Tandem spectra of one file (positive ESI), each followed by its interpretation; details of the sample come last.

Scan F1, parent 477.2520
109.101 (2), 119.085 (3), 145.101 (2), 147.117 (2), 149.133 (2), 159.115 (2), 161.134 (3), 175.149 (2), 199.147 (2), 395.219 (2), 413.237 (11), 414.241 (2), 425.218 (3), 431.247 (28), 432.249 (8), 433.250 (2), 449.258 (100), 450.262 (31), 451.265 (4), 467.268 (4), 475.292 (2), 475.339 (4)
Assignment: Losses from the precursor: CO to 449.258, CH2O2 to 431.247, CH2O2 + H2O to 413.237. Eluted at 6.1 min.

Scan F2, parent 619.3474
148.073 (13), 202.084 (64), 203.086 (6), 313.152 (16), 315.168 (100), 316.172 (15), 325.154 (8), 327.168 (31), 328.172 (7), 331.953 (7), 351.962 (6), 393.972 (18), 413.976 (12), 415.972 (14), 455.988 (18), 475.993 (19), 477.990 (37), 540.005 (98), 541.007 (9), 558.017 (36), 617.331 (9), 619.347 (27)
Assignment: [M+Na]+ of C33H48N4O6; best candidate, uncertain: Stercobilinogen, CCC1C(=O)NC(Cc2[nH]c(Cc3[nH]c(CC4NC(=O)C(C)C4CC)c(C)c3CCC(=O)O)c(CCC(=O)O)c2C)C1C. Eluted at 6.1 min.

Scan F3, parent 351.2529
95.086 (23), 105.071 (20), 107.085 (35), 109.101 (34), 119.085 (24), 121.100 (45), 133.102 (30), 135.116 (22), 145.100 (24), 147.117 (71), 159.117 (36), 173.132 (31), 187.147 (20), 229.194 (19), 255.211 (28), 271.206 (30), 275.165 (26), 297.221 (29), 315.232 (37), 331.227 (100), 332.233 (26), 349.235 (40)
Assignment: Ion C21H35O4+, likely [M+H]+ of C21H34O4; structure open. Eluted at 6.1 min.
Peaks:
  m/z 95.086 C7H11+
  m/z 105.071 C8H9+
  m/z 107.085 C8H11+
  m/z 109.101 C8H13+
  m/z 119.085 C9H11+
  m/z 121.100 C9H13+
  m/z 133.102 C10H13+
  m/z 135.116 C10H15+
  m/z 145.100 C11H13+
  m/z 147.117 C11H15+
  m/z 159.117 C12H15+
  m/z 173.132 C13H17+
  m/z 187.147 C14H19+
  m/z 229.194 C17H25+
  m/z 255.211 C19H27+ (loss of C2H8O4)
  m/z 271.206 C19H27O+ (loss of C2H8O3)
  m/z 297.221 C21H29O+ (loss of 3 H2O)
  m/z 315.232 C21H31O2+ (loss of 2 H2O)
Ranked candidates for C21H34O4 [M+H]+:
  Tetrahydrocorticosterone, CC12CC(O)C3C(CCC4CC(O)CCC43C)C1CCC2C(=O)CO: 35%
  CC12CCC(O)CC1CCC1C2CCC2(C)C1CCC2(O)CC(=O)O: 11%
  Tetrahydrodeoxycortisol, CC12CCC(O)CC1CCC1C2CCC2(C)C1CCC2(O)C(=O)CO: 10%
  Pregnanetriolone, CC(O)C1(O)CCC2C3CCC4CC(O)CCC4(C)C3C(=O)CC21C: 5%
  3,16,17-trihydroxy-17-acetyl-androstane, CC(=O)C1(O)C(O)CC2C3CCC4CC(O)CCC4(C)C3CCC21C: 3%
  something else: 36%

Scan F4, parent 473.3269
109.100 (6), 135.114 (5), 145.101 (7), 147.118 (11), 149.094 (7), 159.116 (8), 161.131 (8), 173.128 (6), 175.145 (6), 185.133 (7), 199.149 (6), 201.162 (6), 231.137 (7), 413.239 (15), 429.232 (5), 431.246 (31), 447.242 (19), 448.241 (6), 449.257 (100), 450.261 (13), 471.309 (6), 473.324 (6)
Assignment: Best ion formula, uncertain: C29H45O5+. Some main peaks are unassigned, so the spectrum may be mixed. Eluted at 6.2 min.

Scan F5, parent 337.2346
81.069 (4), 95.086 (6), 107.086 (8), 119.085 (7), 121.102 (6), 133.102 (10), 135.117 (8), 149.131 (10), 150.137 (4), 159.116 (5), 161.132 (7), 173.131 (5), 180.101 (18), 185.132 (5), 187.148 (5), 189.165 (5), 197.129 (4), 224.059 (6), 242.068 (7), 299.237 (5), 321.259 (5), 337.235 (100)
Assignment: Best ion formula, uncertain: C18H34NaO4+. A better scan would help confirm this. Eluted at 6.3 min.
Peaks:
  m/z 81.069 C6H9+
  m/z 95.086 C7H11+
  m/z 107.086 C8H11+
  m/z 119.085 C9H11+
  m/z 133.102 C10H13+
  m/z 135.117 C10H15+
  m/z 159.116 C12H15+
  m/z 161.132 C12H17+
  m/z 173.131 C13H17+
  m/z 185.132 C14H17+
  m/z 337.235 precursor

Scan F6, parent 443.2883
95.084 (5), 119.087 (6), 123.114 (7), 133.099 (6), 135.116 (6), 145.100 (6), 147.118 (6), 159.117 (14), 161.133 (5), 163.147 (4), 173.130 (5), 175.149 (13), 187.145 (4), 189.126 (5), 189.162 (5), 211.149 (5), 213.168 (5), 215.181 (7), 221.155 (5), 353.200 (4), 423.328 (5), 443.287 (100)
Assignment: Fragments with one fitting formula: 159.117 C12H15+. Eluted at 6.3 min.

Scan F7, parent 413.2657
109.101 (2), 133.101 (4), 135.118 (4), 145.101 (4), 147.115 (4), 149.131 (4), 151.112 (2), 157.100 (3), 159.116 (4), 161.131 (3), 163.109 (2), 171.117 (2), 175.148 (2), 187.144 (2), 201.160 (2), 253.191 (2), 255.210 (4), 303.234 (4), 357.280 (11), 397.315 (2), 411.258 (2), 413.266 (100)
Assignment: Ion C24H38NaO4+, likely [M+Na]+ of C24H38O4; structure open. Likely class: Steroids and steroid derivatives. Eluted at 6.4 min.
Peaks:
  m/z 109.101 C8H13+
  m/z 133.101 C10H13+
  m/z 145.101 C11H13+
  m/z 151.112 C10H15O+
  m/z 157.100 C12H13+
  m/z 159.116 C12H15+
  m/z 161.131 C12H17+
  m/z 163.109 C9H16NaO+
  m/z 171.117 C13H15+
  m/z 175.148 C13H19+
  m/z 413.266 precursor
Ranked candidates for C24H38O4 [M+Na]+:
  3alpha,7beta-Dihydroxy-5beta-chol-22-en-24-oic Acid, CC(C=CC(=O)O)C1CCC2C3C(O)CC4CC(O)CCC4(C)C3CCC12C: 18%
  3beta,6beta-Dihydroxychol-4-en-24-oic Acid, CC(CCC(=O)O)C1CCC2C3CC(O)C4=CC(O)CCC4(C)C3CCC12C: 16%
  Apocholic acid, CC(CCC(=O)O)C1CCC2=C3CCC4CC(O)CCC4(C)C3CC(O)C21C: 8%
  3beta,19-Dihydroxychol-5-en-24-oic Acid, CC(CCC(=O)O)C1CCC2C3CC=C4CC(O)CCC4(CO)C3CCC12C: 5%
  something else: 53%

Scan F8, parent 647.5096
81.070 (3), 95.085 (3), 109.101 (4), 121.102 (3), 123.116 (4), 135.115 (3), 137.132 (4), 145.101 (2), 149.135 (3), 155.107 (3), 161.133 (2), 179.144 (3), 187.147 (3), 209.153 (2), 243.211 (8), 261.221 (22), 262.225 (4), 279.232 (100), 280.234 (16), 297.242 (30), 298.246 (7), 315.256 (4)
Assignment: Best ion formula, uncertain: C36H71O9+. Eluted at 6.6 min.
Peaks:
  m/z 137.132 C10H17+
  m/z 243.211 C18H27+
  m/z 261.221 C18H29O+
  m/z 279.232 C18H31O2+
  m/z 297.242 C18H33O3+

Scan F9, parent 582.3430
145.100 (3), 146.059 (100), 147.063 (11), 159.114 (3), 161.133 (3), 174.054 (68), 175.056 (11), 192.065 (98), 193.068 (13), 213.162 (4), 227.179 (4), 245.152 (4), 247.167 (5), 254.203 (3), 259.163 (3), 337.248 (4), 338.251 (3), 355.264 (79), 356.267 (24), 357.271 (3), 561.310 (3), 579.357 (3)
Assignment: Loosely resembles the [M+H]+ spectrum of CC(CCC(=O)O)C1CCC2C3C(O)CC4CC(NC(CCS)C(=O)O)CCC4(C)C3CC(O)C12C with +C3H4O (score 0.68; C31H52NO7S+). Eluted at 6.7 min.

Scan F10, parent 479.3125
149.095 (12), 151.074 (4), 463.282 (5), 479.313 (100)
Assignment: Best ion formula, uncertain: C24H48O7P+. May be an in-source fragment. Eluted at 6.9 min.
Peaks:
  m/z 149.095 C10H13O+
  m/z 151.074 C9H11O2+
  m/z 463.282 C23H44O7P+ (loss of CH4)
  m/z 479.313 precursor

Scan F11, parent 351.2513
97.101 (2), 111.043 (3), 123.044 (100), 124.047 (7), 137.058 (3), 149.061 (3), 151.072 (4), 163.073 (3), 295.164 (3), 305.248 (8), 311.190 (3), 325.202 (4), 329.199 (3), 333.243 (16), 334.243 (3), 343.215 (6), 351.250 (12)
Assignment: Tentative formulas, best first: C21H35O4+, score 0.94. The first would be C21H34O4 as [M+H]+. Assuming C21H35O4+: fragments: 333.243 C21H33O3+, 305.248 C20H33O2+, 123.044 C7H7O2+. Eluted at 7.0 min.

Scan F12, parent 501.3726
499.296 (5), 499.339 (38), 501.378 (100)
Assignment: Best ion formula, uncertain: C26H54NaO7+. Another ion of the same compound would help confirm this. Eluted at 8.5 min.

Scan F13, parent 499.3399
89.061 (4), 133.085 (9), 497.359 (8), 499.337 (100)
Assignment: Best ion formula, uncertain: C29H48NaO5+. A better scan would help confirm this. Eluted at 8.5 min.

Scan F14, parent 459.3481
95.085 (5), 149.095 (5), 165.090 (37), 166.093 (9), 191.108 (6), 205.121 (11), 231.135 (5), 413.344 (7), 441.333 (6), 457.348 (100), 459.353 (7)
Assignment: Best ion formula, uncertain: C29H47O4+. A better scan would help confirm this. Some main peaks are unassigned, so the spectrum may be mixed. Eluted at 8.5 min.

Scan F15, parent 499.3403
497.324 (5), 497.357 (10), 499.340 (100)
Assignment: Ion C29H48NaO5+, likely [M+Na]+ of C29H48O5; structure open. Eluted at 8.5 min.

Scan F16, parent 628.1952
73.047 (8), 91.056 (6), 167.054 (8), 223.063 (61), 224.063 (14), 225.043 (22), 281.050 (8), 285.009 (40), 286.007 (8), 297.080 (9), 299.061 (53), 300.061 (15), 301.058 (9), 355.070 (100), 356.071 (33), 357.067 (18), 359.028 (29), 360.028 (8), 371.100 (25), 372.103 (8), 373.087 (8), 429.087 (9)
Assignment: Reads as siloxane background ion. Eluted at 9.4 min.

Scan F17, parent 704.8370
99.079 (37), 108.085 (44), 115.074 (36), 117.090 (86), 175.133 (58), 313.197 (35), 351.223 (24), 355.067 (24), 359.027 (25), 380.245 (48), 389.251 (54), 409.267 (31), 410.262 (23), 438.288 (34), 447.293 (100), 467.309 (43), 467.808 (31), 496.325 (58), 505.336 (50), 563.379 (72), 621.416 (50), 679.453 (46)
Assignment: Reads as siloxane background ion. A better scan would help confirm this. Eluted at 9.8 min.

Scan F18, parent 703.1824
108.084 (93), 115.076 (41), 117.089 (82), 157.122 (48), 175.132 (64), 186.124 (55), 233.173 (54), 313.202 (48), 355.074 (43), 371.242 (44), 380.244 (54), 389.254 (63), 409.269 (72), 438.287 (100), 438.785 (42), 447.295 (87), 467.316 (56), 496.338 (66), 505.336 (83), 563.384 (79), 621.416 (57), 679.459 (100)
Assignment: Fragments with one fitting formula: 115.076 C6H11O2+. Eluted at 9.9 min.

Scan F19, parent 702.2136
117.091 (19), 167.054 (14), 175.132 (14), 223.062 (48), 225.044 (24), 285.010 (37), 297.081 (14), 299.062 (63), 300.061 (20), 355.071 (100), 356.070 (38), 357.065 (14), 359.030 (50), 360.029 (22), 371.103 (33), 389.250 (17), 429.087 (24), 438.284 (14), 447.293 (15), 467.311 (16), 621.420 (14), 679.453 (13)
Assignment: Reads as siloxane background ion. Eluted at 9.9 min.

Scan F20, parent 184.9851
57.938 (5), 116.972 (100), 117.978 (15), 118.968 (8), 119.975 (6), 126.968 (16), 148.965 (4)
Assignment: Reads as inorganic or metal-containing ion. Eluted at 10.2 min.

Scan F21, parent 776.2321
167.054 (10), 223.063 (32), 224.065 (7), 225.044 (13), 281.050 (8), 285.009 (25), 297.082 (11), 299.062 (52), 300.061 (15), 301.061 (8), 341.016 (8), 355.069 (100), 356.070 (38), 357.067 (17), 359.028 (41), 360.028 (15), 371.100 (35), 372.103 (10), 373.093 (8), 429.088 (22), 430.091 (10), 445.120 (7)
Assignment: Reads as siloxane background ion. Eluted at 10.4 min.

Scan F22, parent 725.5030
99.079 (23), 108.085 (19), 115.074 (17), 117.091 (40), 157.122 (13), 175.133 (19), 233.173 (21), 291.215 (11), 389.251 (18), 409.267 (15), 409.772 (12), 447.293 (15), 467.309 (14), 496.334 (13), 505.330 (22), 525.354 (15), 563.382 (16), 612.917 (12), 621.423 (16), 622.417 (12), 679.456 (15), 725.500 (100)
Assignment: Losses from the precursor: C2H6O to 679.456. Eluted at 10.4 min.

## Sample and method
Source: Rattus norvegicus
Acquired on: impact
Preparation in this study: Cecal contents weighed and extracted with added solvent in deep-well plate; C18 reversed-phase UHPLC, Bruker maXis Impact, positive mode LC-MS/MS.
Material: cecal content
Method: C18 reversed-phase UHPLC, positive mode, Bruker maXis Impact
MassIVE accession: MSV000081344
